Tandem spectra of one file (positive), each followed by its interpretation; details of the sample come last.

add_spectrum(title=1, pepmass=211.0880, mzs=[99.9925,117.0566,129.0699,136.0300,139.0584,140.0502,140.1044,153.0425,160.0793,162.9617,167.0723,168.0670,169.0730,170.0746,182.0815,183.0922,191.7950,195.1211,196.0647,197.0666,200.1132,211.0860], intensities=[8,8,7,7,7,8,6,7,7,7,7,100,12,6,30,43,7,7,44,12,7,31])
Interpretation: Ion C13H11N2O+, likely [M+H]+ of C13H10N2O; structure open. RT = 850 s.
Fragment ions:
- 211.0860 C13H11N2O+ (precursor)
- 183.0922 C12H11N2+ (loss of CO)
- 140.0502 C10H6N+ (loss of C3H5NO)
- 129.0699 C10H9+ (loss of C3H2N2O)
Chance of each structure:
- 0.26 Pyocyanin, C[n+]1c2ccccc2nc2c([O-])cccc21 as [M+H]+
- 0.08 C[n+]1c2ccccc2nc2cc(O)ccc21 as [M]+
- 0.66 other

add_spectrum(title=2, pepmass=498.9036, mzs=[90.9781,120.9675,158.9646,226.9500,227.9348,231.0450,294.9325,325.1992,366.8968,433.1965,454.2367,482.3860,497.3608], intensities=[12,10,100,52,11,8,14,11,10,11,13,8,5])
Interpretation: Reads as inorganic or metal-containing ion. RT = 2145 s

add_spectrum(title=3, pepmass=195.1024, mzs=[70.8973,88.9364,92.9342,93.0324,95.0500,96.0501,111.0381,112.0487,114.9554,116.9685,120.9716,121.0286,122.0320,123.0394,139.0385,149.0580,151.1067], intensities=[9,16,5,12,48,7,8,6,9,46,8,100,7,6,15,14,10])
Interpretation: Ion C11H15O3+, likely [M+H]+ of C11H14O3; structure open. RT = 1929 s.
Fragment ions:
- 139.0385 C7H7O3+ (loss of C4H8)
- 121.0286 C7H5O2+ (loss of C4H10O)
- 95.0500 C6H7O+
- 93.0324 C6H5O+
Chance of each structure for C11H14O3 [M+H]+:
- 0.13 Butyl paraben, CCCCOC(=O)c1ccc(O)cc1
- 0.07 Isobutyl 4-hydroxybenzoate, CC(C)COC(=O)c1ccc(O)cc1
- 0.06 Isobutyl salicylate, CC(C)COC(=O)c1ccccc1O
- 0.74 other

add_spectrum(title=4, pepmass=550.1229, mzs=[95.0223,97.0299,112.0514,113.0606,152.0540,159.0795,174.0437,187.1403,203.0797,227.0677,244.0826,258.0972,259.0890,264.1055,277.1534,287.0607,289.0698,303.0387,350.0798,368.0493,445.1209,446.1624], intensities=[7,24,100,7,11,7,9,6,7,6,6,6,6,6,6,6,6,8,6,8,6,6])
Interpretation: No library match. Candidate ion formulas, none certain: C16H30N3O14P2+ 0.28; C17H29NO17P+ 0.11. RT = 807 s

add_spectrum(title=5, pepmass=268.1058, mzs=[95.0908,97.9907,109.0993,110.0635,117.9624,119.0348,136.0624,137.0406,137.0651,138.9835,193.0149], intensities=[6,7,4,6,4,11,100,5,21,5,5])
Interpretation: Likely Adenosine, Nc1ncnc2c1ncn2C1OC(CO)C(O)C1O (C10H13N5O4, [M+H]+). A better scan would help confirm this. RT = 773 s.
Fragment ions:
- 136.0624 C5H6N5+ protonated adenine
Chance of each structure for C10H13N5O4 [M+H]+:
- 0.72 Adenosine, Nc1ncnc2c1ncn2C1OC(CO)C(O)C1O
- 0.28 other

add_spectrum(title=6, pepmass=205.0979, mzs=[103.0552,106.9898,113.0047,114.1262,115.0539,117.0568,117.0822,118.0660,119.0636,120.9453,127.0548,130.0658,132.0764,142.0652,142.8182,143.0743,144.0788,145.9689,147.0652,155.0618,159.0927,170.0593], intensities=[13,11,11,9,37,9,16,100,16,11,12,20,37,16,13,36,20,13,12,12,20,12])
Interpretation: Likely Tryptophan, NC(Cc1c[nH]c2ccccc12)C(=O)O or a close isomer (C11H12N2O2, [M+H]+). Class: Indoles and derivatives. RT = 448 s.
Fragment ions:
- 170.0593 C11H8NO+ (loss of H2O + NH3)
- 159.0927 C10H11N2+ (loss of CH2O2)
- 155.0618 C10H7N2+ (loss of CH6O2)
- 142.0652 C10H8N+ (loss of CH5NO2)
- 130.0658 C9H8N+ (loss of C2H5NO2)
- 127.0548 C10H7+ (loss of CH6N2O2)
- 118.0660 C8H8N+ (loss of C3H5NO2)
- 115.0539 C9H7+ (loss of C2H6N2O2)
- 103.0552 C8H7+
Chance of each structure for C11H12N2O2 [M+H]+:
- 0.34 Tryptophan, NC(Cc1c[nH]c2ccccc12)C(=O)O
- 0.66 other

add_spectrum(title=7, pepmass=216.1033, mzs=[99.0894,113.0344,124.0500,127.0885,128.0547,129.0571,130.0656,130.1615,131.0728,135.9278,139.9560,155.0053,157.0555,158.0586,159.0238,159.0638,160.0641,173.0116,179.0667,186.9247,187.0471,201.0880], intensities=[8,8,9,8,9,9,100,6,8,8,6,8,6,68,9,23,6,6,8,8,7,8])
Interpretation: Ion C13H14NO2+, likely [M+H]+ of C13H13NO2; structure open. RT = 852 s.
Fragment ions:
- 158.0586 C10H8NO+ (loss of C3H6O)
- 130.0656 C9H8N+ (loss of C4H6O2)

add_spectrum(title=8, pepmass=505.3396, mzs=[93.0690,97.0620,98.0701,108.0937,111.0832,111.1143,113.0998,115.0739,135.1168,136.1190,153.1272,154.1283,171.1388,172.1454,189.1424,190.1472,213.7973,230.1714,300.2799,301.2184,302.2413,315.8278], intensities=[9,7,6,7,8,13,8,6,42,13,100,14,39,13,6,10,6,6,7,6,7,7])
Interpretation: Tentative composition C26H49O9+. The call may need more than this one scan. RT = 2035 s.
Fragment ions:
- 171.1388 C10H19O2+
- 153.1272 C10H17O+
- 135.1168 C10H15+
- 115.0739 C6H11O2+
- 93.0690 C7H9+
Chance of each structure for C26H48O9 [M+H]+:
- 0.16 Rha-C10-C10, CCCCCCCC(CC(=O)O)OC(=O)CC(CCCCCCC)OC1OC(C)C(O)C(O)C1O
- 0.84 other

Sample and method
Source: Pseudomonas aeruginosa
Instrument: maXis
Preparation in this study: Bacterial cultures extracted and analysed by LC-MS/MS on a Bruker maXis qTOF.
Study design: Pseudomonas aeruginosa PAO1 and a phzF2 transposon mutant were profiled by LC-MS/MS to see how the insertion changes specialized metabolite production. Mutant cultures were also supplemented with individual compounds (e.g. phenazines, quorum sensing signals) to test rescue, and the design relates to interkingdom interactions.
Run details: genotype: phzF2 transposon insertion mutant; strain: PAO1 phzF2 transposon mutant
Title: Paeruginosa PAO1 - PhzF2 metabolomics
